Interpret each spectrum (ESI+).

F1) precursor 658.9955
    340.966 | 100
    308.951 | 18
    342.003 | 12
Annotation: Likely inorganic or metal-containing ion. Estimated probability 0.65. Observed at 6.6 min.

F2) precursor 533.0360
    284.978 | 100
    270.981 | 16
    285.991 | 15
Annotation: Likely inorganic or metal-containing ion. Estimated probability 0.65. Observed at 4.2 min.

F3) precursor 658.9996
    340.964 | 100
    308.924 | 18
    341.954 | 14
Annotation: Likely inorganic or metal-containing ion. Estimated probability 0.65. Observed at 6.5 min.

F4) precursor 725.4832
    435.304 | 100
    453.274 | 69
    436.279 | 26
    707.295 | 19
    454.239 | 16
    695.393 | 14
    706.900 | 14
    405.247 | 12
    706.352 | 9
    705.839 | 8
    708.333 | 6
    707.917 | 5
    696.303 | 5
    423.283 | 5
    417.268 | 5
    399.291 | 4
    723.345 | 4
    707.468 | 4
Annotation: Best ion formula, uncertain: C40H69O11+. Much of the strong signal is not assigned to this ion. Observed at 12.8 min.

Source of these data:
Organism or sample type: Fungi
MS platform: amaZon X
Preparation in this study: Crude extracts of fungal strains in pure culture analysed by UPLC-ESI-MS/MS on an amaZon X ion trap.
Sample metadata: setting: root endosphere isolate; method: UPLC-ESI-MS/MS, amaZon X; material: crude extract of pure fungal culture
Dataset: Metabolomics-based chemotaxonomy of root endophytic fungi - UPLC-ESI-MS/MS dataset
